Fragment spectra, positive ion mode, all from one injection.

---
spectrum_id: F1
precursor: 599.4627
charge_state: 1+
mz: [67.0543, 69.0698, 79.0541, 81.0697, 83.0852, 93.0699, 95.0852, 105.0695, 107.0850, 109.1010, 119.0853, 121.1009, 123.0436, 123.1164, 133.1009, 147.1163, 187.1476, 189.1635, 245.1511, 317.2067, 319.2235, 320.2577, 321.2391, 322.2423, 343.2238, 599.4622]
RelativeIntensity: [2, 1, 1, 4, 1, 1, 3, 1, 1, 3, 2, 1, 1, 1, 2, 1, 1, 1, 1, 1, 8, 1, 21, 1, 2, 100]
assignment: ["C5H7+", "C5H9+", "C6H7+", "C6H9+", "C6H11+", "C7H9+", "C7H11+", "C8H9+", "C8H11+", "C8H13+", "C9H11+", null, "C7H7O2+", "C9H15+", "C10H13+", "C11H15+", "C14H19+", "C14H21+", "C14H22NaO2+", null, "C18H32NaO3+", null, "C18H34NaO3+", null, "C20H32NaO3+", "C36H64NaO5+ precursor"]
Best ion formula, uncertain: C36H64NaO5+. It comes off at 600 s.

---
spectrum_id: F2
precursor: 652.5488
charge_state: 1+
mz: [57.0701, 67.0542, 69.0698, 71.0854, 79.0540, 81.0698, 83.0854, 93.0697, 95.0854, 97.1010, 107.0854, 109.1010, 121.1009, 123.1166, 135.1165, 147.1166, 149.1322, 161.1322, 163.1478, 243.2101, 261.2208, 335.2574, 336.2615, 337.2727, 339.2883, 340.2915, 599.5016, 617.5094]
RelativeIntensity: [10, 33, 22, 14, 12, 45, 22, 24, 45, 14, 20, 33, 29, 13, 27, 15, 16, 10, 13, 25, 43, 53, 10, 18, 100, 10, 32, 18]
assignment: ["C4H9+", "C5H7+", "C5H9+", "C5H11+", "C6H7+", "C6H9+", "C6H11+", "C7H9+", "C7H11+", "C7H13+", "C8H11+", "C8H13+", null, "C9H15+", "C10H15+", "C11H15+", "C11H17+", "C12H17+", "C12H19+", "C18H27+", "C18H29O+", "C21H35O3+", null, "C21H37O3+", "C21H39O3+", null, "C39H67O4+ (loss of 2 H2O + NH3)", null]
Best ion formula, uncertain: C39H74NO6+. It comes off at 611 s.

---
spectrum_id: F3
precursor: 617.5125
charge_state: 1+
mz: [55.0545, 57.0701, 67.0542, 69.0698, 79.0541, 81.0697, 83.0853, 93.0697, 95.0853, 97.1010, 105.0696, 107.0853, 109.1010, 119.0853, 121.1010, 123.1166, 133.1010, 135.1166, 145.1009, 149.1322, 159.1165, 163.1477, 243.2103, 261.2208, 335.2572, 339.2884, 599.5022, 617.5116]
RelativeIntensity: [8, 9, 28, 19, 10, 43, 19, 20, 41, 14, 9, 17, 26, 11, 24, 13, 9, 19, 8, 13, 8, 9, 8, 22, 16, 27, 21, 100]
assignment: ["C4H7+", "C4H9+", "C5H7+", "C5H9+", "C6H7+", "C6H9+", "C6H11+", "C7H9+", "C7H11+", "C7H13+", "C8H9+", "C8H11+", "C8H13+", "C9H11+", null, "C9H15+", "C10H13+", "C10H15+", "C11H13+", "C11H17+", "C12H15+", "C12H19+", "C18H27+", "C18H29O+", "C21H35O3+", "C21H39O3+", "C39H67O4+ (loss of H2O)", "C39H69O5+ precursor"]
Best ion formula, uncertain: C39H69O5+. It comes off at 611 s.

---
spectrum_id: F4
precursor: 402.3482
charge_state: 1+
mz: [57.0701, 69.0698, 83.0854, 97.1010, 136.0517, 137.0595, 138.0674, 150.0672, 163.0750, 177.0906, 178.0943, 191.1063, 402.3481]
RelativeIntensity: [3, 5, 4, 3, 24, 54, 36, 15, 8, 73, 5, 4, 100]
Low-mass fragments fit 137.0595 C8H9O2+, 83.0854 C6H11+, 69.0698 C5H9+. Candidate ion formulas, none certain: C23H49NO2P+, score 0.10. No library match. It comes off at 603 s.

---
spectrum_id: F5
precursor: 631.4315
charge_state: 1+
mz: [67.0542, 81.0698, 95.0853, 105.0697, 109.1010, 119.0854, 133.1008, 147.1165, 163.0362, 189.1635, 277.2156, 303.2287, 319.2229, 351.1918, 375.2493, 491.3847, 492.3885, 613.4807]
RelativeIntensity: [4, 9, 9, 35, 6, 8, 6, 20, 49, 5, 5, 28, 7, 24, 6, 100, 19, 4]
Low-mass fragments fit 147.1165 C11H15+, 133.1008 C10H13+, 119.0854 C9H11+, 109.1010 C8H13+, 105.0697 C8H9+, 95.0853 C7H11+, 81.0698 C6H9+. No formula scored well. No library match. It comes off at 610 s.

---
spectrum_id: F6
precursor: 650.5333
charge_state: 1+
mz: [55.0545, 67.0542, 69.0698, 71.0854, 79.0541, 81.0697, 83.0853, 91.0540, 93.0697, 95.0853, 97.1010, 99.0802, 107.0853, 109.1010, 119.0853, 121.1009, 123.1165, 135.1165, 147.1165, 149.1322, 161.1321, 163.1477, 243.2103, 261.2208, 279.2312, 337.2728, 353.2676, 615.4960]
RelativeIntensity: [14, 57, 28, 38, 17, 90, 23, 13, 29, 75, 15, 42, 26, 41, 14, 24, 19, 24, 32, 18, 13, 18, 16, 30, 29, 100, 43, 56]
assignment: ["C4H7+", "C5H7+", "C5H9+", "C5H11+", "C6H7+", "C6H9+", "C6H11+", "C7H7+", "C7H9+", "C7H11+", "C7H13+", "C6H11O+", "C8H11+", "C8H13+", "C9H11+", null, "C9H15+", "C10H15+", "C11H15+", "C11H17+", "C12H17+", "C12H19+", "C18H27+", "C18H29O+", "C18H31O2+", "C21H37O3+", "C21H37O4+", "C39H67O5+ (loss of H2O + NH3)"]
Best ion formula, uncertain: C39H72NO6+. It comes off at 612 s.

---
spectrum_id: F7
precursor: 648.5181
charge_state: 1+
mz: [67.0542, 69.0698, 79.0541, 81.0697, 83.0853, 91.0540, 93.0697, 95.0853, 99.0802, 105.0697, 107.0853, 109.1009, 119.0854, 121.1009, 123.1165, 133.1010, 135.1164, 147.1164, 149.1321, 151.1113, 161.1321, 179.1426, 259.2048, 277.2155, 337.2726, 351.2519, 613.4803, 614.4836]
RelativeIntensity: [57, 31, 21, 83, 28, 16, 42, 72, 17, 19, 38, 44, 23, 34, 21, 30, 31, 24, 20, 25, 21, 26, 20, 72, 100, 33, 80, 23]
assignment: ["C5H7+", "C5H9+", "C6H7+", "C6H9+", "C6H11+", "C7H7+", "C7H9+", "C7H11+", "C6H11O+", "C8H9+", "C8H11+", "C8H13+", "C9H11+", null, "C9H15+", "C10H13+", "C10H15+", "C11H15+", "C11H17+", "C10H15O+", "C12H17+", "C12H19O+", "C18H27O+", "C18H29O2+", "C21H37O3+", "C21H35O4+", "C39H65O5+ (loss of H2O + NH3)", null]
Best ion formula, uncertain: C39H70NO6+. It comes off at 600 s.

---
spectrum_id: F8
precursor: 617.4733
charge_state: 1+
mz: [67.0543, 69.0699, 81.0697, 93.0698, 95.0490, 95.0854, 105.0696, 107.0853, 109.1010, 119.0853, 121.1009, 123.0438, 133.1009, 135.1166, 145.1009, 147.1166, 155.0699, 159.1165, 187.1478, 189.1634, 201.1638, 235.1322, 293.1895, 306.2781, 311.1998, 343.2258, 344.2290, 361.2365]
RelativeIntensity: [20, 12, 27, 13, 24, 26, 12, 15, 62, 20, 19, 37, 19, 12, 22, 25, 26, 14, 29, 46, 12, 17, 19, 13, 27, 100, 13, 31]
assignment: ["C5H7+", "C5H9+", "C6H9+", "C7H9+", "C6H7O+", "C7H11+", "C8H9+", "C8H11+", "C8H13+", "C9H11+", null, "C7H7O2+", "C10H13+", "C10H15+", "C11H13+", "C11H15+", "C8H11O3+", "C12H15+", "C14H19+", "C14H21+", "C15H21+", "C14H19O3+", "C21H25O+", null, "C21H27O2+", null, null, null]
Best ion formula, uncertain: C36H66NaO6+. This ion alone may not settle the call. It comes off at 599 s.

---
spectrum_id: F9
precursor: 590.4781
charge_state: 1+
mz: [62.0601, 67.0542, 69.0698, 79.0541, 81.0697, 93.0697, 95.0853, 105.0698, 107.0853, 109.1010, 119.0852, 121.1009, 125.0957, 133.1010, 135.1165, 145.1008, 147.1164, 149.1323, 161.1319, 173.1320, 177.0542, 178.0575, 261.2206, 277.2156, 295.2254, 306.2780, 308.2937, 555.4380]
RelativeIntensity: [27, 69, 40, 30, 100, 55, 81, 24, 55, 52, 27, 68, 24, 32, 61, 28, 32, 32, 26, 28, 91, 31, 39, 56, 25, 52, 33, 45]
assignment: [null, "C5H7+", "C5H9+", "C6H7+", "C6H9+", "C7H9+", "C7H11+", "C8H9+", "C8H11+", "C8H13+", "C9H11+", null, "C8H13O+", "C10H13+", "C10H15+", "C11H13+", "C11H15+", "C11H17+", "C12H17+", "C13H17+", "C10H9O3+", null, "C18H29O+", "C18H29O2+", "C18H31O3+", "C20H36NO+", "C20H38NO+", "C36H59O4+ (loss of H2O + NH3)"]
Best ion formula, uncertain: C36H64NO5+. It comes off at 604 s.

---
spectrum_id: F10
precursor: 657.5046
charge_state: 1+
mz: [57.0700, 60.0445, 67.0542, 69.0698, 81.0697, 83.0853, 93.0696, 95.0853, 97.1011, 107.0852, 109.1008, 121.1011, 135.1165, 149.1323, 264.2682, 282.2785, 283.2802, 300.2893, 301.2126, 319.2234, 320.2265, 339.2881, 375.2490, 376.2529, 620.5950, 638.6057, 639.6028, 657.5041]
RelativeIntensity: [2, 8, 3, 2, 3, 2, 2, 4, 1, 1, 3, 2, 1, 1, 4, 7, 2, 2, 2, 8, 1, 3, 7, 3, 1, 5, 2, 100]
assignment: ["C4H9+", null, "C5H7+", "C5H9+", "C6H9+", "C6H11+", "C7H9+", "C7H11+", "C7H13+", "C8H11+", "C8H13+", null, "C10H15+", "C11H17+", null, null, null, null, "C18H30NaO2+", "C18H32NaO3+", null, "C21H39O3+", "C21H36NaO4+", null, null, null, null, "C39H70NaO6+ precursor"]
Best ion formula, uncertain: C39H70NaO6+. It comes off at 611 s.

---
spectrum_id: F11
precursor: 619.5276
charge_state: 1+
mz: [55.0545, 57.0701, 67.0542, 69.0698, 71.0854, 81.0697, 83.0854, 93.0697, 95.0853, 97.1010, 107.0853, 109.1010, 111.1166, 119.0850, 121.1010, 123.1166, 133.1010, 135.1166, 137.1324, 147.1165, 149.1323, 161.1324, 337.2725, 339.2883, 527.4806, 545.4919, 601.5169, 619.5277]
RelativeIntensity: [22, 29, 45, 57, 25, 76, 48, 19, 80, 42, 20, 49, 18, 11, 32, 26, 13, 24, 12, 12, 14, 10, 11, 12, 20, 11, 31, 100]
assignment: ["C4H7+", "C4H9+", "C5H7+", "C5H9+", "C5H11+", "C6H9+", "C6H11+", "C7H9+", "C7H11+", "C7H13+", "C8H11+", "C8H13+", "C8H15+", "C9H11+", null, "C9H15+", "C10H13+", "C10H15+", "C10H17+", "C11H15+", "C11H17+", "C12H17+", "C21H37O3+", "C21H39O3+", "C36H63O2+ (loss of C3H8O3)", "C36H65O3+ (loss of C3H6O2)", "C39H69O4+ (loss of H2O)", "C39H71O5+ precursor"]
Best ion formula, uncertain: C39H71O5+. It comes off at 606 s.

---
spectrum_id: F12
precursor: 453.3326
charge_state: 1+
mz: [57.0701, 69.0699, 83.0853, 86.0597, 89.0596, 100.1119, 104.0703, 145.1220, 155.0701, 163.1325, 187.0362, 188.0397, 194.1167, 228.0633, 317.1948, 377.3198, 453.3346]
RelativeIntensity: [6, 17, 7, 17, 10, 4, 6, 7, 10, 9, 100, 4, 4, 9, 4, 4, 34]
Low-mass fragments fit 163.1325 C8H19O3+, 155.0701 C8H11O3+, 145.1220 C8H17O2+, 104.0703 C4H10NO2+, 89.0596 C4H9O2+, 86.0597 C4H8NO+, 83.0853 C6H11+, 69.0699 C5H9+, 57.0701 C4H9+. No formula scored well. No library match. It comes off at 607 s.

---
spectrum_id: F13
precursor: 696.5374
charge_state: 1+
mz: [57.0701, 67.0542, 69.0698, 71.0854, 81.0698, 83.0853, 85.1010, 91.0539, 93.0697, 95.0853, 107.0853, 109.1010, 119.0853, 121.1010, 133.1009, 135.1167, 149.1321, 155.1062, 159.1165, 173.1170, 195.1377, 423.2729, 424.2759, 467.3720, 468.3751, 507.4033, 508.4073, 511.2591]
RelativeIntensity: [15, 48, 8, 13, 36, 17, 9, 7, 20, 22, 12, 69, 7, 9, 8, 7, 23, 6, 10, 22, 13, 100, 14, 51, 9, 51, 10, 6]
assignment: ["C4H9+", "C5H7+", "C5H9+", "C5H11+", "C6H9+", "C6H11+", "C6H13+", "C7H7+", "C7H9+", "C7H11+", "C8H11+", "C8H13+", "C9H11+", null, "C10H13+", "C10H15+", "C11H17+", "C9H15O2+", "C12H15+", "C9H17O3+", "C12H19O2+", "C24H39O6+", null, "C28H51O5+", null, "C31H55O5+", null, null]
Best ion formula, uncertain: C40H74NO8+. It comes off at 607 s.

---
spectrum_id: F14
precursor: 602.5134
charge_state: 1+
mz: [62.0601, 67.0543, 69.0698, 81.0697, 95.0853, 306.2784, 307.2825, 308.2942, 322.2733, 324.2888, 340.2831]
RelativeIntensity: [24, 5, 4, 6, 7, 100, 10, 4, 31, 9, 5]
assignment: ["C2H8NO+", "C5H7+", "C5H9+", "C6H9+", "C7H11+", "C20H36NO+", null, "C20H38NO+", "C20H36NO2+", "C20H38NO2+", "C20H38NO3+"]
Best ion formula, uncertain: C38H68NO4+. It comes off at 603 s.

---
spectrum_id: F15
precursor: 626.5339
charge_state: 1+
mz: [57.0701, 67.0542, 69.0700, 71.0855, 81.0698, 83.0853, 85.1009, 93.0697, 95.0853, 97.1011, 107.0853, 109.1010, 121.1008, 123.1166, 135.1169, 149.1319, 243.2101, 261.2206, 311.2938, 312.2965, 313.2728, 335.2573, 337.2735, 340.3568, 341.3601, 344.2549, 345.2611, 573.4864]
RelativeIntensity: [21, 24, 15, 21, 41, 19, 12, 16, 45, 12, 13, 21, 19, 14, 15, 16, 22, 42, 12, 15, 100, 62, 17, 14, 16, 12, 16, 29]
assignment: ["C4H9+", "C5H7+", "C5H9+", "C5H11+", "C6H9+", "C6H11+", "C6H13+", "C7H9+", "C7H11+", "C7H13+", "C8H11+", "C8H13+", null, "C9H15+", "C10H15+", "C11H17+", "C18H27+", "C18H29O+", "C20H39O2+", null, "C19H37O3+", "C21H35O3+", "C21H37O3+", "C22H46NO+", null, null, null, "C37H65O4+ (loss of 2 H2O + NH3)"]
Best ion formula, uncertain: C37H72NO6+. It comes off at 610 s.

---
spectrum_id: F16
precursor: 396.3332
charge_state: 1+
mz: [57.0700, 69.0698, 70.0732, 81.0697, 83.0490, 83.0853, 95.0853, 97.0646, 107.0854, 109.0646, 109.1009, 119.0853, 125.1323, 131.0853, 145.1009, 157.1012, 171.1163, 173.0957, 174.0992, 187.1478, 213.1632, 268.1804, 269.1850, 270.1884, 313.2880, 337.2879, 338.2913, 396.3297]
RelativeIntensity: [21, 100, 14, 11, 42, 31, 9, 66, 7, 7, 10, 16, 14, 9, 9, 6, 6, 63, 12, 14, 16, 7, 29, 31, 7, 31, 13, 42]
Low-mass fragments fit 171.1163 C13H15+, 157.1012 C12H13+, 145.1009 C11H13+, 131.0853 C10H11+, 125.1323 C9H17+, 119.0853 C9H11+, 109.1009 C8H13+, 109.0646 C7H9O+, 107.0854 C8H11+, 97.0646 C6H9O+, 95.0853 C7H11+, 83.0853 C6H11+, 83.0490 C5H7O+, 81.0697 C6H9+, 69.0698 C5H9+, 57.0700 C4H9+. No formula scored well. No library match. It comes off at 600 s.

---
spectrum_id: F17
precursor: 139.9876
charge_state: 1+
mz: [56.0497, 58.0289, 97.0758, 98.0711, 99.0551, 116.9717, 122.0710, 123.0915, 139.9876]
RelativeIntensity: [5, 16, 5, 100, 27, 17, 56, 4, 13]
No formula scored well. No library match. It comes off at 611 s.

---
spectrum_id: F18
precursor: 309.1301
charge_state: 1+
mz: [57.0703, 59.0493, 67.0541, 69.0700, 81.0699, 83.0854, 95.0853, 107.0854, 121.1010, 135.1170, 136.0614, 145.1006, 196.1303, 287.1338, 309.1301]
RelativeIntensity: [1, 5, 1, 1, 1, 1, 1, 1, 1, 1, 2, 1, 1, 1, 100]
assignment: ["C4H9+", "C3H7O+", "C5H7+", "C5H9+", "C6H9+", "C6H11+", "C7H11+", "C8H11+", null, "C10H15+", null, "C11H13+", null, null, "C14H22NaO6+ precursor"]
C14H22NaO6+; most likely C14H22O6 as [M+Na]+. No structure assigned. A better scan would help confirm this. It comes off at 604 s.

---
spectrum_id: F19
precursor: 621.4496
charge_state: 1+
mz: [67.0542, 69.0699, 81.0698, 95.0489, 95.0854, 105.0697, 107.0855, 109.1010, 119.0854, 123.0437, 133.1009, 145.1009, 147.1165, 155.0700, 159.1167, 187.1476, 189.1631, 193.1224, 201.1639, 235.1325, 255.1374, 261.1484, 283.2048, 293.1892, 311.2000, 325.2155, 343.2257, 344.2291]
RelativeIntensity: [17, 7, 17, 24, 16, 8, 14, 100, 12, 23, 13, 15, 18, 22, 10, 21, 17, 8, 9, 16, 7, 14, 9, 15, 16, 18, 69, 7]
Candidate ion formulas, none certain: C40H61O5+, score 0.76. Under C40H61O5+: main product ions: 343.2257 C22H31O3+, 325.2155 C22H29O2+, 311.2000 C21H27O2+, 293.1892 C21H25O+, 283.2048 C20H27O+, 261.1484 C16H21O3+, 255.1374 C17H19O2+, 235.1325 C14H19O3+, 201.1639 C15H21+, 193.1224 C12H17O2+, 189.1631 C14H21+, 187.1476 C14H19+, 159.1167 C12H15+, 155.0700 C8H11O3+, 147.1165 C11H15+, 145.1009 C11H13+, 133.1009 C10H13+, 123.0437 C7H7O2+, 119.0854 C9H11+, 109.1010 C8H13+, 107.0855 C8H11+, 105.0697 C8H9+, 95.0854 C7H11+, 95.0489 C6H7O+, 81.0698 C6H9+, 69.0699 C5H9+, 67.0542 C5H7+. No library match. It comes off at 601 s.

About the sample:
Source: Alternaria
MS platform: Q Exactive
Material: fungal culture extract
Time: 3 weeks
Extract: ethyl acetate
Method: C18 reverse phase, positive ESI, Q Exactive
Title: Chemical and Genetic Fungal Diversity
Repository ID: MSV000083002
